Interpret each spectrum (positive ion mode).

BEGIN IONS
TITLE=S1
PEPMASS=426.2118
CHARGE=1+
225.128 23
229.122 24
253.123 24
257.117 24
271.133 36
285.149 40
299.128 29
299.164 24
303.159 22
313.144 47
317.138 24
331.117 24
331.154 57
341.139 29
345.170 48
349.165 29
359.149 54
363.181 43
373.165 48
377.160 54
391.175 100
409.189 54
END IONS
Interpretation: Ion C21H32NO8+, likely [M+NH4]+ of C21H28O8; structure open. RT = 7.1 min.
Peak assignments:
  225.128 = C16H17O+
  285.149 = C18H21O3+
  299.128 = C18H19O4+
  299.164 = C19H23O3+
  331.154 = C19H23O5+
  341.139 = C20H21O5+
  345.170 = C20H25O5+
  349.165 = C19H25O6+
  359.149 = C20H23O6+
  363.181 = C20H27O6+
  377.160 = C20H25O7+

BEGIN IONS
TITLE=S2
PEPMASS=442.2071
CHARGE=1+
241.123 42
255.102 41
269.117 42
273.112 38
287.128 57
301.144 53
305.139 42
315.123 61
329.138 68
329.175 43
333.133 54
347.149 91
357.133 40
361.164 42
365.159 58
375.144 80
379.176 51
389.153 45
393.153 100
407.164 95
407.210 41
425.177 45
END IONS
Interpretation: Ion C21H32NO9+, likely [M+NH4]+ of C21H28O9; structure open. RT = 7.2 min

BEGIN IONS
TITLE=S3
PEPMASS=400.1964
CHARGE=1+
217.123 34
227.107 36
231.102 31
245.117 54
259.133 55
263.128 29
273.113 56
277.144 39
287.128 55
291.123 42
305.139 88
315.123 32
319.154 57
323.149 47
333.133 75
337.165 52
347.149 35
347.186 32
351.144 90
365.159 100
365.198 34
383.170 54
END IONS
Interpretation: Ion C19H30NO8+, likely [M+NH4]+ of C19H26O8; structure open. RT = 7.1 min.
Peak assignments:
  217.123 = C14H17O2+
  259.133 = C16H19O3+
  263.128 = C15H19O4+
  273.113 = C16H17O4+
  277.144 = C16H21O4+
  287.128 = C17H19O4+
  291.123 = C16H19O5+
  305.139 = C17H21O5+
  319.154 = C18H23O5+
  323.149 = C17H23O6+
  337.165 = C18H25O6+
  351.144 = C18H23O7+

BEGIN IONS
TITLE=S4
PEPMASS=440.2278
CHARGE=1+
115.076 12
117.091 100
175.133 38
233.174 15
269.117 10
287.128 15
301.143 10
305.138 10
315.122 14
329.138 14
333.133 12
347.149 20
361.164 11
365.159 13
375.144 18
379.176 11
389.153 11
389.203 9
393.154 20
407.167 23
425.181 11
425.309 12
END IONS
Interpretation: Ion formula C22H34NO8+; adduct and structure open. This scan alone may not settle the call. RT = 7.0 min

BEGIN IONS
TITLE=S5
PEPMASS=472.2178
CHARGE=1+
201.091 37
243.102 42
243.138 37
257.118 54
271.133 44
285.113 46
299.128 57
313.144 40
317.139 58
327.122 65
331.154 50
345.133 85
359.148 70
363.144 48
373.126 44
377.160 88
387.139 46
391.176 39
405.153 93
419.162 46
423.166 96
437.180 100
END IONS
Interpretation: Ion C22H34NO10+, likely [M+NH4]+ of C22H30O10; structure open. RT = 7.0 min

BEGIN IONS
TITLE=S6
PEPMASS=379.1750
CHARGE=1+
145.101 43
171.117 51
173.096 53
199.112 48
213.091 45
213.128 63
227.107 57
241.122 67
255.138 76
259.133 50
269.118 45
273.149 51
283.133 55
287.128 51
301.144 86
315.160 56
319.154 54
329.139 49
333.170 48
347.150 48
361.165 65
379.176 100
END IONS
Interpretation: Ion C20H27O7+, likely [M+H]+ of C20H26O7; structure open. RT = 7.1 min.
Peak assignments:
  145.101 = C11H13+
  171.117 = C13H15+
  173.096 = C12H13O+
  199.112 = C14H15O+
  213.091 = C14H13O2+
  213.128 = C15H17O+
  227.107 = C15H15O2+
  241.122 = C16H17O2+
  259.133 = C16H19O3+
  269.118 = C17H17O3+
  273.149 = C17H21O3+
  283.133 = C18H19O3+
  287.128 = C17H19O4+
  301.144 = C18H21O4+
  315.160 = C19H23O4+
  319.154 = C18H23O5+
  329.139 = C19H21O5+
  333.170 = C19H25O5+
  347.150 = C19H23O6+
  361.165 = C20H25O6+
  379.176 = C20H27O7+ precursor

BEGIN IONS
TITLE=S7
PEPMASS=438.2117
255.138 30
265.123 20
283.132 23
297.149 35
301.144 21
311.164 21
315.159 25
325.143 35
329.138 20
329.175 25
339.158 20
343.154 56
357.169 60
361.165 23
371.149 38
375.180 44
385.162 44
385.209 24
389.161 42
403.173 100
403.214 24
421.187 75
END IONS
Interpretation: Ion C22H32NO8+, likely [M+NH4]+ of C22H28O8; structure open. RT = 7.1 min

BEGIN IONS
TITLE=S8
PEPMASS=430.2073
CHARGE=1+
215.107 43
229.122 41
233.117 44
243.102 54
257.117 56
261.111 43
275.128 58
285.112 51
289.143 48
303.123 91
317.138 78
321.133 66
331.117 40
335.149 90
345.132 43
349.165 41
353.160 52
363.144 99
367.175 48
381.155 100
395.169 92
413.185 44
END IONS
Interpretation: Ion C20H32NO9+, likely [M+NH4]+ of C20H28O9; structure open. RT = 7.1 min

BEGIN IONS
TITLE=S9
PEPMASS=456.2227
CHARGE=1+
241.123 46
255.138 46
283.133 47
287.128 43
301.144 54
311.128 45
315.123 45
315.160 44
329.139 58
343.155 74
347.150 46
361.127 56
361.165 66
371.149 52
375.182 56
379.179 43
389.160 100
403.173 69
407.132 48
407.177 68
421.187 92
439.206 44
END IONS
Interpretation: Ion C22H34NO9+, likely [M+NH4]+ of C22H30O9; structure open. RT = 7.1 min

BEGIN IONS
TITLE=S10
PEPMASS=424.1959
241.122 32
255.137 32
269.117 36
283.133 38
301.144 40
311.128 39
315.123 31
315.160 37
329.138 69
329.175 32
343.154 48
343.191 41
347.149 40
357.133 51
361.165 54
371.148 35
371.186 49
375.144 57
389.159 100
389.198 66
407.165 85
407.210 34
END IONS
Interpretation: Ion formula C21H30NO8+; adduct and structure open. RT = 7.1 min

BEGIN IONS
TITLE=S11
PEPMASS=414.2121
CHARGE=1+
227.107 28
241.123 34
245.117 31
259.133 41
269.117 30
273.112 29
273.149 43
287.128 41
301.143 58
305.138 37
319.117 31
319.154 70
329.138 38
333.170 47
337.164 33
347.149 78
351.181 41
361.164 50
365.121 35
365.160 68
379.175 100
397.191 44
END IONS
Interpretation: Ion C20H32NO8+, likely [M+NH4]+ of C20H28O8; structure open. RT = 7.1 min

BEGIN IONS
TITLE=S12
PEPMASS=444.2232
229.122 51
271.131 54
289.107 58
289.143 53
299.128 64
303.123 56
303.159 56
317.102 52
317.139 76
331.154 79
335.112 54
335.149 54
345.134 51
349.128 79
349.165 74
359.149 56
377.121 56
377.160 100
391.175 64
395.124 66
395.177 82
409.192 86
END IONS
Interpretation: Ion C21H34NO9+, likely [M+NH4]+ of C21H30O9; structure open. RT = 7.1 min

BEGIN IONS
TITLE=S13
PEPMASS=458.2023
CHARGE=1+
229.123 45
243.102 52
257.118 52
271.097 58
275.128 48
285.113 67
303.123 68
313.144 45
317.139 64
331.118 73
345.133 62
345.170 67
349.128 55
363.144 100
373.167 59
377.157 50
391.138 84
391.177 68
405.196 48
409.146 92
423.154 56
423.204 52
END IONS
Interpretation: Ion C21H32NO10+, likely [M+NH4]+ of C21H28O10; structure open. RT = 7.0 min

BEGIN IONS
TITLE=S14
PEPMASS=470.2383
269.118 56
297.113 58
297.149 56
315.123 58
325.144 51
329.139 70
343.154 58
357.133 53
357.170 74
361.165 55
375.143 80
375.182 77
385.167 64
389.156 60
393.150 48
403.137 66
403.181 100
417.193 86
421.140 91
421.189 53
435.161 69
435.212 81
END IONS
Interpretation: Tentative composition C23H36NO9+. RT = 7.2 min

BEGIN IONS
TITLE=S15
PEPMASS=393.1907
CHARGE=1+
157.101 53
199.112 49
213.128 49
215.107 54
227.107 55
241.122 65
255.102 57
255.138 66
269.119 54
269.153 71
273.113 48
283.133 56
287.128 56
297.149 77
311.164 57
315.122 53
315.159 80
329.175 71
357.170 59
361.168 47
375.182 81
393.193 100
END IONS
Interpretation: Ion C21H29O7+, likely [M+H]+ of C21H28O7; structure open. RT = 7.0 min.
Peak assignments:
  157.101 = C12H13+
  199.112 = C14H15O+
  213.128 = C15H17O+
  215.107 = C14H15O2+
  227.107 = C15H15O2+
  241.122 = C16H17O2+
  273.113 = C16H17O4+
  283.133 = C18H19O3+
  287.128 = C17H19O4+
  311.164 = C20H23O3+
  329.175 = C20H25O4+
  375.182 = C21H27O6+
  393.193 = C21H29O7+ precursor

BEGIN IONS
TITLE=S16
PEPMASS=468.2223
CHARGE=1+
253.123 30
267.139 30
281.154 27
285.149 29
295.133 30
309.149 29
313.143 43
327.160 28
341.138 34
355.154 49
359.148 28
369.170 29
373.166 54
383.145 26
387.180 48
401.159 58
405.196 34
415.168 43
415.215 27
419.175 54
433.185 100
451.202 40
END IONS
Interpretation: Ion C23H34NO9+, likely [M+NH4]+ of C23H30O9; structure open. RT = 7.1 min

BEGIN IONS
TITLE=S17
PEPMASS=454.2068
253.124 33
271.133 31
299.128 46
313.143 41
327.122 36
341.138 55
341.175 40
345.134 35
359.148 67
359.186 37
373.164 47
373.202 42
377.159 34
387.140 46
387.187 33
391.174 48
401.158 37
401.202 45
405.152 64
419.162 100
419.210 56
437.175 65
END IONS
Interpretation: Ion formula C22H32NO9+; adduct and structure open. This scan alone may not settle the call. RT = 7.1 min

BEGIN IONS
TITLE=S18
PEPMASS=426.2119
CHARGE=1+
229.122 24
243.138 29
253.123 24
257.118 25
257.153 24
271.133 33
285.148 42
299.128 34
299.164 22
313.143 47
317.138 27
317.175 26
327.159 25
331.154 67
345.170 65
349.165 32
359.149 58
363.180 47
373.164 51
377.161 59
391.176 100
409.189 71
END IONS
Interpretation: Ion C21H32NO8+, likely [M+NH4]+ of C21H28O8; structure open. RT = 7.0 min

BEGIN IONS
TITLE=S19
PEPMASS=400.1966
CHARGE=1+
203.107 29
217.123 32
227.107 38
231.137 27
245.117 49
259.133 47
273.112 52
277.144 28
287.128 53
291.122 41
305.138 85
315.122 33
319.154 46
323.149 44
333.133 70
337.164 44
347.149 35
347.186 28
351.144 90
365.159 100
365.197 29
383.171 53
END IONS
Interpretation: Ion C19H30NO8+, likely [M+NH4]+ of C19H26O8; structure open. RT = 7.0 min

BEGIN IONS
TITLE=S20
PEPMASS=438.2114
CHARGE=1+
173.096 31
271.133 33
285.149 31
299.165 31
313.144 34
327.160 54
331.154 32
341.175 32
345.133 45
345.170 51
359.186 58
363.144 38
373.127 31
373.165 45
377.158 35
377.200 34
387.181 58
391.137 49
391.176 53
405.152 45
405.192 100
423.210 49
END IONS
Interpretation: Tentative composition C22H32NO8+. RT = 7.2 min

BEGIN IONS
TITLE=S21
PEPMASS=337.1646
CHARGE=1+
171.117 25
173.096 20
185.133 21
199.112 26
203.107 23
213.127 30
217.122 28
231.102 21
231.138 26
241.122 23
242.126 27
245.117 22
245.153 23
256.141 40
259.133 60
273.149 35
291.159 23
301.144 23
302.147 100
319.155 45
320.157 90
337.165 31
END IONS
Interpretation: Ion C18H25O6+, likely [M+H]+ of C18H24O6; structure open. RT = 7.0 min.
Peak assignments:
  171.117 = C13H15+
  173.096 = C12H13O+
  185.133 = C14H17+
  199.112 = C14H15O+
  203.107 = C13H15O2+
  231.102 = C14H15O3+
  231.138 = C15H19O2+
  273.149 = C17H21O3+
  301.144 = C18H21O4+
  319.155 = C18H23O5+
  337.165 = C18H25O6+ precursor

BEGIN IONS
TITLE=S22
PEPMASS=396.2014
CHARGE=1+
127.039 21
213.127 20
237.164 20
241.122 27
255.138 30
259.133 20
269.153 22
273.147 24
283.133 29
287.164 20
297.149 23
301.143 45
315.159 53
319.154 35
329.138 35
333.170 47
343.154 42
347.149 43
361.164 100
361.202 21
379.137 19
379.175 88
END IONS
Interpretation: Ion C20H30NO7+, likely [M+NH4]+ of C20H26O7; structure open. RT = 7.0 min

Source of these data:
Source given for the study: environmental samples
Instrument: Q Exactive
Preparation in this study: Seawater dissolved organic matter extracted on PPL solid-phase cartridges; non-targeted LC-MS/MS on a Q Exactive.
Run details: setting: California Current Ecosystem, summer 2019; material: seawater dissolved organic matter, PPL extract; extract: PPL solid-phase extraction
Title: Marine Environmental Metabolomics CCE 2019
